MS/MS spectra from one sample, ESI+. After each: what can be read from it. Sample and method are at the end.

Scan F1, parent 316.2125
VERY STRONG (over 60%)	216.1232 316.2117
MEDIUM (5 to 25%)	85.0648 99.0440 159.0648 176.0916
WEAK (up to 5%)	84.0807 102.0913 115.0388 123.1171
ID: Tentatively COC(=O)CCC(=O)OCCN1C(C)(C)CC(O)CC1(C)C (C16H29NO5, [M+H]+). Estimated probability 0.66. Eluted at 250 s.
Possible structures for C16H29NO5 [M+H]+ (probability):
- COC(=O)CCC(=O)OCCN1C(C)(C)CC(O)CC1(C)C, p=0.66
- C=C(CC(=O)OC)OOCCN1C(C)(C)CC(O)CC1(C)C, p=0.06
- COC(=O)CCC(=O)OCCN1C(C)(C)CCC(O)C1(C)C, p=0.03
- other, p=0.25
Peaks:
- 84.0807 C5H10N+
- 85.0648 C5H9O+
- 99.0440 C5H7O2+
- 102.0913 C5H12NO+
- 115.0388 C5H7O3+
- 123.1171 C9H15+
- 159.0648 C7H11O4+
- 176.0916 C7H14NO4+
- 216.1232 C10H18NO4+
- 316.2117 C16H30NO5+ precursor

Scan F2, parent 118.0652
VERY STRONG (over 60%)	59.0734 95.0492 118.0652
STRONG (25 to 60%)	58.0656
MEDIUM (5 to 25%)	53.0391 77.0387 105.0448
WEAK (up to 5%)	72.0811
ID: Ion formula C8H8N+; adduct and structure open. Eluted at 255 s.

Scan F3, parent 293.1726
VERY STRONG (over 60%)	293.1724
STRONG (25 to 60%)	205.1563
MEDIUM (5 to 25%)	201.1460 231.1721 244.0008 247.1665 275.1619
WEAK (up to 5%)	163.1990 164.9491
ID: Likely formula C15H26O4 ([M+Na]+, ion C15H26NaO4+). Estimated probability 0.82. Eluted at 266 s.
Peaks:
- 205.1563 C12H22NaO+
- 231.1721 C14H24NaO+
- 247.1665 C14H24NaO2+
- 275.1619 C15H24NaO3+
- 293.1724 C15H26NaO4+ precursor

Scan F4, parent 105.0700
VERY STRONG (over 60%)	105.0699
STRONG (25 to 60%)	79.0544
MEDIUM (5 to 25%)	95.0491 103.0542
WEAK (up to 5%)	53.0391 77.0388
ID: Ion formula C8H9+; adduct and structure open. Eluted at 269 s.

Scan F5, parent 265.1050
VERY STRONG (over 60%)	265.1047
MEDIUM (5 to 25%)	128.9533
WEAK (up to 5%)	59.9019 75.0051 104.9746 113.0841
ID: Ion formula probably C12H18NaO5+. This scan alone may not settle the call. Eluted at 272 s.

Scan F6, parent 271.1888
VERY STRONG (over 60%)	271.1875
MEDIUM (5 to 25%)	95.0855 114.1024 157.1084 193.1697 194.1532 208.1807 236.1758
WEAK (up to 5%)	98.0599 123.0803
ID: By mass alone: 157.1084 C6H13N4O+, 123.0803 C8H11O+, 114.1024 C5H12N3+, 95.0855 C7H11+. No confident formula. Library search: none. Eluted at 274 s.

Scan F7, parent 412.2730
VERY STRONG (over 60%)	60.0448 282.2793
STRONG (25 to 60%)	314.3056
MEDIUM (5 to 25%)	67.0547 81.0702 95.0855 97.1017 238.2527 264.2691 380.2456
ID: Mass differences fit CH4O to 380.2456. By mass alone: 97.1017 C7H13+, 95.0855 C7H11+, 81.0702 C6H9+, 67.0547 C5H7+, 60.0448 C2H6NO+. Formula candidates: C19H42NO6S+ (86% of fragment height). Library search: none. Eluted at 284 s.

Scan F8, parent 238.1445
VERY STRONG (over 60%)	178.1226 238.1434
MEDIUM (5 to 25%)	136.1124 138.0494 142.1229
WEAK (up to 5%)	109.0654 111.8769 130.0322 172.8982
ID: Ion formula probably C13H20NO3+. This scan alone may not settle the call. Estimated probability 0.76. Eluted at 285 s.
Peaks:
- 136.1124 C9H14N+
- 142.1229 C8H16NO+
- 178.1226 C11H16NO+
- 238.1434 C13H20NO3+ precursor

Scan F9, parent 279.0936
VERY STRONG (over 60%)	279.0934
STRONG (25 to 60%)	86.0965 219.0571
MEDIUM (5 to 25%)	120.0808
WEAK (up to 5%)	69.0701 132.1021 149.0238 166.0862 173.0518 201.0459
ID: By mass alone: 120.0808 C8H10N+, 86.0965 C5H12N+. No confident formula. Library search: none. Eluted at 287 s.

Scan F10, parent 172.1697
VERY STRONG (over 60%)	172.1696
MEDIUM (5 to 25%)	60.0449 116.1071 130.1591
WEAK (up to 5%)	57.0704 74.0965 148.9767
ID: Likely N,N-Dibutylacetamide, CCCCN(CCCC)C(C)=O (C10H21NO, [M+H]+). Estimated probability 0.71. Eluted at 287 s.
Possible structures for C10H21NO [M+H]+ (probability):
- N,N-Dibutylacetamide, CCCCN(CCCC)C(C)=O, p=0.71
- other, p=0.29
Peaks:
- 57.0704 C4H9+ (piece *CCCC)
- 60.0449 C2H6NO+
- 74.0965 C4H12N+
- 116.1071 C6H14NO+ (piece *N(CCCC)C(C)=O)
- 130.1591 C8H20N+
- 172.1696 C10H22NO+ precursor

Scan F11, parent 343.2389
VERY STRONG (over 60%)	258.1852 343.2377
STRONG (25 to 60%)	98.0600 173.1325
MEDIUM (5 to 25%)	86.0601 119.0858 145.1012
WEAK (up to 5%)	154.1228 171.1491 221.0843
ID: Formula candidates: C21H31N2O2+ (90% of fragment height). Top candidate: [M+H]+ of C21H30N2O2. If C21H31N2O2+: main product ions: 258.1852 C17H24NO+, 173.1325 C13H17+, 171.1491 C9H19N2O+, 154.1228 C9H16NO+, 145.1012 C11H13+, 119.0858 C9H11+, 98.0600 C5H8NO+, 86.0601 C4H8NO+. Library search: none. Eluted at 292 s.

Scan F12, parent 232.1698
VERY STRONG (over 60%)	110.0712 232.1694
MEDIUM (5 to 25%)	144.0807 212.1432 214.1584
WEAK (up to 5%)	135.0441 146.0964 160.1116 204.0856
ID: Ion formula probably C15H22NO+. This ion alone may not settle the call. Eluted at 296 s.

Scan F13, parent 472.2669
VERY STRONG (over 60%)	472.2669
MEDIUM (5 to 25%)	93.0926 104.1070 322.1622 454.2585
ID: Ion formula probably C25H39NNaO6+. Estimated probability 0.88. Eluted at 304 s.
Peaks:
- 104.1070 C5H14NO+
- 322.1622 C15H25NNaO5+
- 472.2669 C25H39NNaO6+ precursor

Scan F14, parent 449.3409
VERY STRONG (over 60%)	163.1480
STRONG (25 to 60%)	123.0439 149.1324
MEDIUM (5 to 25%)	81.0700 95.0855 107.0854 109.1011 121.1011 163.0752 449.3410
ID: Ion formula probably C31H45O2+. Estimated probability 0.89. Eluted at 309 s.
Peaks:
- 81.0700 C6H9+
- 95.0855 C7H11+
- 107.0854 C8H11+
- 109.1011 C8H13+
- 123.0439 C7H7O2+
- 149.1324 C11H17+
- 163.0752 C10H11O2+
- 163.1480 C12H19+
- 449.3410 C31H45O2+ precursor

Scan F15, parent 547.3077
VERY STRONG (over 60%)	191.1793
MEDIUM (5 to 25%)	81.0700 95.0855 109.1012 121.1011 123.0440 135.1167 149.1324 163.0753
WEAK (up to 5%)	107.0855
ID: Ion formula probably C31H47O6S+. Likely class: Prenol lipids. Estimated probability 0.86. Eluted at 312 s.
Peaks:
- 81.0700 C6H9+
- 95.0855 C7H11+
- 107.0855 C8H11+
- 109.1012 C8H13+
- 123.0440 C7H7O2+
- 149.1324 C11H17+
- 163.0753 C10H11O2+
- 191.1793 C14H23+

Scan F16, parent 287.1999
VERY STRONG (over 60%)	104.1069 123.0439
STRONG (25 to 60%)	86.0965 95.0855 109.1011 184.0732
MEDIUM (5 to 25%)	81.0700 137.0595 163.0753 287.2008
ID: By mass alone: 123.0439 C7H7O2+, 109.1011 C8H13+, 95.0855 C7H11+, 86.0965 C5H12N+, 81.0700 C6H9+. No confident formula. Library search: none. Eluted at 315 s.

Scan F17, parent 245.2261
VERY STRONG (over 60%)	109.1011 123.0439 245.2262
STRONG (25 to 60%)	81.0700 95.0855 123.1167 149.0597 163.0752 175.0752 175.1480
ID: Ion formula probably C18H29+. Estimated probability 0.53. Eluted at 316 s.
Peaks:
- 81.0700 C6H9+
- 95.0855 C7H11+
- 109.1011 C8H13+
- 123.1167 C9H15+
- 175.1480 C13H19+
- 245.2262 C18H29+ precursor

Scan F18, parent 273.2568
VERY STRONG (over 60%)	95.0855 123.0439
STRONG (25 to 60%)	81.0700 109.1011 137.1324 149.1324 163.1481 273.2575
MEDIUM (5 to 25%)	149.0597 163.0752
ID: Ion formula C20H33+; adduct and structure open. Estimated probability 1.00. Eluted at 317 s.
Peaks:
- 81.0700 C6H9+
- 95.0855 C7H11+
- 109.1011 C8H13+
- 137.1324 C10H17+
- 149.1324 C11H17+
- 163.1481 C12H19+
- 273.2575 C20H33+ precursor

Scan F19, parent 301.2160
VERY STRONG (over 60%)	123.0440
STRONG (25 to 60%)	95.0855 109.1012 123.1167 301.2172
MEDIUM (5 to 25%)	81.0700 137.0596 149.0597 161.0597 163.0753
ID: Ion formula probably C20H29O2+. Estimated probability 0.65. Eluted at 318 s.
Peaks:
- 81.0700 C6H9+
- 95.0855 C7H11+
- 109.1012 C8H13+
- 123.0440 C7H7O2+
- 123.1167 C9H15+
- 137.0596 C8H9O2+
- 149.0597 C9H9O2+
- 161.0597 C10H9O2+
- 163.0753 C10H11O2+
- 301.2172 C20H29O2+ precursor

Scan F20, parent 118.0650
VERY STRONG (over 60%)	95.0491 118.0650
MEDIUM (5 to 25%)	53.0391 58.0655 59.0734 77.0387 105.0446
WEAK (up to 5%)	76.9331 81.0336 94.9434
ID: Ion formula probably C8H8N+. Eluted at 320 s.

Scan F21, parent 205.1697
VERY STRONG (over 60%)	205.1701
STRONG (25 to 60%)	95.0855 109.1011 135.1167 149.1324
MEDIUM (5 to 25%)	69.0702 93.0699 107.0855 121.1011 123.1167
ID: Ion formula probably C13H21N2+. Estimated probability 0.69. Eluted at 326 s.
Peaks:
- 69.0702 C5H9+
- 93.0699 C7H9+
- 95.0855 C7H11+
- 107.0855 C8H11+
- 109.1011 C8H13+
- 123.1167 C9H15+
- 149.1324 C11H17+
- 205.1701 C13H21N2+ precursor

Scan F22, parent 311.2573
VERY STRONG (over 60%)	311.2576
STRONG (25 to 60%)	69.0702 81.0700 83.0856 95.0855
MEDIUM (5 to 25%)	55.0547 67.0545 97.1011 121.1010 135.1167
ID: Likely formula C19H36O4 ([M+H-H2O]+, ion C19H35O3+). Estimated probability 0.88. Eluted at 327 s.
Peaks:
- 55.0547 C4H7+
- 67.0545 C5H7+
- 69.0702 C5H9+
- 81.0700 C6H9+
- 83.0856 C6H11+
- 95.0855 C7H11+
- 97.1011 C7H13+
- 311.2576 C19H35O3+ precursor

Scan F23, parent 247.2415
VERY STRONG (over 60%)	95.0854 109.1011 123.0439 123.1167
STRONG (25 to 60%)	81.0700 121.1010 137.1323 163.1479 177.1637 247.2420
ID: Ion formula C18H31+; adduct and structure open. Estimated probability 1.00. Eluted at 327 s.
Peaks:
- 81.0700 C6H9+
- 95.0854 C7H11+
- 109.1011 C8H13+
- 123.1167 C9H15+
- 137.1323 C10H17+
- 163.1479 C12H19+
- 177.1637 C13H21+
- 247.2420 C18H31+ precursor

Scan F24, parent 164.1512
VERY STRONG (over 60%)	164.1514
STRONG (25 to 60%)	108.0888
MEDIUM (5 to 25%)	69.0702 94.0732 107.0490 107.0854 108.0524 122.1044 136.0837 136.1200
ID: Ion formula C12H19+; adduct and structure open. The selected precursor is its M+1 isotope peak. Eluted at 332 s.

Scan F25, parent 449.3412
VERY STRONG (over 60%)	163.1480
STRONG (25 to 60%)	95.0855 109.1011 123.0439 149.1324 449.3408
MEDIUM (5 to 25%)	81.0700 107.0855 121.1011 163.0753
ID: Ion formula probably C31H45O2+. Estimated probability 0.89. Eluted at 332 s.
Peaks:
- 81.0700 C6H9+
- 95.0855 C7H11+
- 107.0855 C8H11+
- 109.1011 C8H13+
- 123.0439 C7H7O2+
- 149.1324 C11H17+
- 163.0753 C10H11O2+
- 163.1480 C12H19+
- 449.3408 C31H45O2+ precursor

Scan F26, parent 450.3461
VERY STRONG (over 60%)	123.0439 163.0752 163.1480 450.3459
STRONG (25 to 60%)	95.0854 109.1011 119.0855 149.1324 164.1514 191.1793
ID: By mass alone: 163.1480 C12H19+, 149.1324 C11H17+, 123.0439 C7H7O2+, 119.0855 C9H11+, 109.1011 C8H13+, 95.0854 C7H11+. No confident formula. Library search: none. Eluted at 333 s.

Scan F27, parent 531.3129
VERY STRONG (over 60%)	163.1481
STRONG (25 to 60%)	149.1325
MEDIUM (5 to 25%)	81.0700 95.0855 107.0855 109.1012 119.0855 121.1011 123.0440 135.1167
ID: Ion formula probably C31H47O5S+. Likely class: Prenol lipids. Estimated probability 0.78. Eluted at 334 s.
Peaks:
- 81.0700 C6H9+
- 95.0855 C7H11+
- 107.0855 C8H11+
- 109.1012 C8H13+
- 119.0855 C9H11+
- 123.0440 C7H7O2+
- 149.1325 C11H17+
- 163.1481 C12H19+

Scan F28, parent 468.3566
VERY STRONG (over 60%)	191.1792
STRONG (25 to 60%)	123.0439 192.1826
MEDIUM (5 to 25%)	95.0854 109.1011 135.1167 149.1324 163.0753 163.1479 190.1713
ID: By mass alone: 163.1479 C12H19+, 149.1324 C11H17+, 123.0439 C7H7O2+, 109.1011 C8H13+, 95.0854 C7H11+. No confident formula. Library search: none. Eluted at 335 s.

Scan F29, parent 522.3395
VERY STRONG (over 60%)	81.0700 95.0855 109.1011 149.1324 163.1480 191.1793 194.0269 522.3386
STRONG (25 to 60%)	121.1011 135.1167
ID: By mass alone: 163.1480 C12H19+, 149.1324 C11H17+, 109.1011 C8H13+, 95.0855 C7H11+, 81.0700 C6H9+. No confident formula. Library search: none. Eluted at 335 s.

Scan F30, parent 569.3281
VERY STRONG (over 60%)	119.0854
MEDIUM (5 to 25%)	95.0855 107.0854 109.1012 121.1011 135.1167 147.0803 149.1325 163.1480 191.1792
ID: Ion formula probably C28H50NaO10+. The call may need more than this one scan. Estimated probability 0.66. Eluted at 336 s.
Peaks:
- 95.0855 C7H11+
- 107.0854 C8H11+
- 109.1012 C8H13+
- 119.0854 C9H11+
- 147.0803 C10H11O+
- 149.1325 C11H17+
- 163.1480 C12H19+
- 191.1792 C14H23+

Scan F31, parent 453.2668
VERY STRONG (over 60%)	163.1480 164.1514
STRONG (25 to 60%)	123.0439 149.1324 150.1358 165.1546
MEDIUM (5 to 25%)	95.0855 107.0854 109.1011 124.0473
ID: By mass alone: 163.1480 C12H19+, 149.1324 C11H17+, 123.0439 C7H7O2+, 109.1011 C8H13+, 107.0854 C8H11+, 95.0855 C7H11+. No confident formula. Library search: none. Eluted at 336 s.

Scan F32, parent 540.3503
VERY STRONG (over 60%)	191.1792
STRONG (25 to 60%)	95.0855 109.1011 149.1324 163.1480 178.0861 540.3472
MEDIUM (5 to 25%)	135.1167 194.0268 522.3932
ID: By mass alone: 163.1480 C12H19+, 149.1324 C11H17+, 109.1011 C8H13+, 95.0855 C7H11+. Formula candidates: C33H50NO3S+ (91% of fragment height). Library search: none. Eluted at 337 s.

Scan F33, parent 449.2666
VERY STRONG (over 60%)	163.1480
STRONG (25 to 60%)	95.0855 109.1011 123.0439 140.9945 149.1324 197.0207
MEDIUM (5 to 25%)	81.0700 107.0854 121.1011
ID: By mass alone: 163.1480 C12H19+, 149.1324 C11H17+, 123.0439 C7H7O2+, 109.1011 C8H13+, 107.0854 C8H11+, 95.0855 C7H11+, 81.0700 C6H9+. Formula candidates: C22H42O7P+ (100% of fragment height). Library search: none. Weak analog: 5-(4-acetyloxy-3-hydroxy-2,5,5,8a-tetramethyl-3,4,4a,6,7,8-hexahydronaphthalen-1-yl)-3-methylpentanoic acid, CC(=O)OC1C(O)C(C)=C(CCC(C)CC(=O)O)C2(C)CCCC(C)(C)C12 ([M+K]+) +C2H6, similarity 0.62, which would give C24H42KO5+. Eluted at 338 s.

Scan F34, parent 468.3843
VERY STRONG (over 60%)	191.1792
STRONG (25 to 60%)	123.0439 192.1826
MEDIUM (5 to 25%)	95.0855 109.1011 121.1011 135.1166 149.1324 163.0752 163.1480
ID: By mass alone: 163.1480 C12H19+, 149.1324 C11H17+, 123.0439 C7H7O2+, 109.1011 C8H13+, 95.0855 C7H11+. No confident formula. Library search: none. Eluted at 340 s.

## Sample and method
Source given for the study: environmental samples
MS platform: Q Exactive
Method: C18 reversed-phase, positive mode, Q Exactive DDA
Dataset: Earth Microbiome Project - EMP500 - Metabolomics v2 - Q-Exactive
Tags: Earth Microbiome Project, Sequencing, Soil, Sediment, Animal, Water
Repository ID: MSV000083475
